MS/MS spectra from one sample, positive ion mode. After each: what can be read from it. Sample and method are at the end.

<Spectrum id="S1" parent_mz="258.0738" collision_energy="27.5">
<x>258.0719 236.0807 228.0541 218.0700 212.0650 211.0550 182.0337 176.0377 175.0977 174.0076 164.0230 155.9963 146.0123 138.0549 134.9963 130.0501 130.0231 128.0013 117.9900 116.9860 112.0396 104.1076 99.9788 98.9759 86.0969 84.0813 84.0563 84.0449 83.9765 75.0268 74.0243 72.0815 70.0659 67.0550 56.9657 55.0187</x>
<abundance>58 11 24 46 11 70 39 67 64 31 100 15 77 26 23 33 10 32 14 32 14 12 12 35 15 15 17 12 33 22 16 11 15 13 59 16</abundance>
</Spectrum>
Fragments with one fitting formula: 138.0549 C7H8NO2+, 130.0501 C5H8NO3+, 112.0396 C5H6NO2+, 104.1076 C5H14NO+, 86.0969 C5H12N+, 84.0813 C5H10N+, 84.0449 C4H6NO+, 74.0243 C2H4NO2+. No confident formula. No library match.

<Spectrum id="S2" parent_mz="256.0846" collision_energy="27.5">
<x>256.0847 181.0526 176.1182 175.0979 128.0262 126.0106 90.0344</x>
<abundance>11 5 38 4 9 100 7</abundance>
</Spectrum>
Ion formula probably C11H15ClN3O2+. Estimated probability 0.62.
Fragment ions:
256.0847: precursor
181.0526: C9H10ClN2+ loss of C2H5NO2
176.1182: C10H14N3+ loss of CHClO2
128.0262: C6H7ClN+
126.0106: C6H5ClN+
90.0344: C6H4N+

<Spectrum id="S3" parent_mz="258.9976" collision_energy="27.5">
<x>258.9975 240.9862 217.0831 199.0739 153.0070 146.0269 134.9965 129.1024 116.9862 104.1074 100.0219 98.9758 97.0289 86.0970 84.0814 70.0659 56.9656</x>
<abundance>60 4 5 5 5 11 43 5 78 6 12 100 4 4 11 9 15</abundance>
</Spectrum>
Reads as inorganic or metal-containing ion. Estimated probability 0.80.

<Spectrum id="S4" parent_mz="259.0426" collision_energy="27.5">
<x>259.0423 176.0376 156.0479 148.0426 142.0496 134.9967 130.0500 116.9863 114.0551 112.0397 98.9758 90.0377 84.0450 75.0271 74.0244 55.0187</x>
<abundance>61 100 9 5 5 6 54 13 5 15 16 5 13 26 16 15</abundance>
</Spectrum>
Fragments with one fitting formula: 112.0397 C5H6NO2+, 84.0450 C4H6NO+. No confident formula. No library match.

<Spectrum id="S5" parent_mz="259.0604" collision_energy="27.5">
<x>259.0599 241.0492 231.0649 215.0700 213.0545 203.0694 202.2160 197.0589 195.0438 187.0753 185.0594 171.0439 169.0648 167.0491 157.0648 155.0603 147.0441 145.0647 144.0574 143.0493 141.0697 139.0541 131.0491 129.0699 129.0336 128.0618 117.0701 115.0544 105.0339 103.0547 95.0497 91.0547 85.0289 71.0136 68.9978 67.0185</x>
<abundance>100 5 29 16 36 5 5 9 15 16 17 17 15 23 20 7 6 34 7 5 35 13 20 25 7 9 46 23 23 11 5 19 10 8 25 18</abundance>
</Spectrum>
Likely formula C14H10O5 ([M+H]+, ion C14H11O5+). Estimated probability 0.84.
Fragment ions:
259.0599: precursor
241.0492: C14H9O4+ loss of H2O
231.0649: C13H11O4+ loss of CO
215.0700: C13H11O3+ loss of CO2
213.0545: C13H9O3+ loss of CH2O2
195.0438: C13H7O2+ loss of CH2O2 + H2O
187.0753: C12H11O2+ loss of C2O3
185.0594: C12H9O2+ loss of C2H2O3
171.0439: C11H7O2+ loss of C3H4O3
169.0648: C12H9O+ loss of C2H2O4
167.0491: C12H7O+ loss of C2H4O4
157.0648: C11H9O+
147.0441: C9H7O2+
145.0647: C10H9O+
144.0574: C10H8O+•
143.0493: C10H7O+
141.0697: C11H9+
139.0541: C11H7+
131.0491: C9H7O+
129.0699: C10H9+
129.0336: C9H5O+
128.0618: C10H8+•
115.0544: C9H7+
105.0339: C7H5O+
103.0547: C8H7+
95.0497: C6H7O+
91.0547: C7H7+
85.0289: C4H5O2+
71.0136: C3H3O2+
68.9978: C3HO2+
67.0185: C4H3O+

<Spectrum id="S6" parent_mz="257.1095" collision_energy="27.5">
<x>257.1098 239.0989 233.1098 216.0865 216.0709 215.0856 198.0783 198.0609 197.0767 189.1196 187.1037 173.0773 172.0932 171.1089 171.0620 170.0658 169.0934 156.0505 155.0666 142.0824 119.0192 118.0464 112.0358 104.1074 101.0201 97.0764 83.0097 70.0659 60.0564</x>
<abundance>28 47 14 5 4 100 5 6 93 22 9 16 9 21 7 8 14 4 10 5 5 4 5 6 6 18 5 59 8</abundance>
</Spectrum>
Precursor loses H2O to 239.0989, C3H2O3 to 171.1089. Fragments with one fitting formula: 104.1074 C5H14NO+, 97.0764 C5H9N2+. No confident formula. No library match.

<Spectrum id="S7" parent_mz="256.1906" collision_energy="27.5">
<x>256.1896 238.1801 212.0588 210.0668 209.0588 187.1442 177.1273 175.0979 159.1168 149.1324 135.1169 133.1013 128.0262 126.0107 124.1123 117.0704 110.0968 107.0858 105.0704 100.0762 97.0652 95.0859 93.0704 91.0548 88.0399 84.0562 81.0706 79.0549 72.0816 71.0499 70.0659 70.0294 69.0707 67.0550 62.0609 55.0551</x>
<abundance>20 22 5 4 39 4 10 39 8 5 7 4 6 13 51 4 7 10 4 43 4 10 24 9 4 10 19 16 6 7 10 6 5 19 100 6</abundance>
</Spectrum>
Tentatively the lipid NAE 12:2;O (C14H25NO3, [M+H]+). Estimated probability 0.66.
Fragment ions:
256.1896: precursor
238.1801: C14H24NO2+ loss of H2O
177.1273: C12H17O+ loss of C2H9NO2
159.1168: C12H15+ loss of C2H11NO3
149.1324: C11H17+
135.1169: C10H15+
133.1013: C10H13+
124.1123: C8H14N+
117.0704: C9H9+
110.0968: C7H12N+
107.0858: C8H11+
105.0704: C8H9+
100.0762: C5H10NO+
97.0652: C6H9O+
95.0859: C7H11+
93.0704: C7H9+
91.0548: C7H7+
88.0399: C3H6NO2+
81.0706: C6H9+
79.0549: C6H7+
72.0816: C4H10N+
71.0499: C4H7O+
70.0659: C4H8N+
70.0294: C3H4NO+
69.0707: C5H9+
67.0550: C5H7+
62.0609: C2H8NO+
55.0551: C4H7+

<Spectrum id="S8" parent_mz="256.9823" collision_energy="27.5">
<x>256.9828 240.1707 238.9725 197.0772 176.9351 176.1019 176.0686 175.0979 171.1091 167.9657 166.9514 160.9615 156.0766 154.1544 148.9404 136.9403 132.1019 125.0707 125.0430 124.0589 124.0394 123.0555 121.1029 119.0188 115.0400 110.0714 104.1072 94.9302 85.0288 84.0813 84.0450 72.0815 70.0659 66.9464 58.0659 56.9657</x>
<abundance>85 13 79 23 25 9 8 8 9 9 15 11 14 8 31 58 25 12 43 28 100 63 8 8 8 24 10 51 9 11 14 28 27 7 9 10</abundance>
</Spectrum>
Precursor loses H2O to 238.9725, C6H10O5 to 94.9302. No confident formula. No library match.

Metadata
Species named by the depositors: Scutellaria barbata
Acquired on: Q Exactive
Study: Reference metabolome of Scutellaria barbata, several tissues, redundant spectra removed
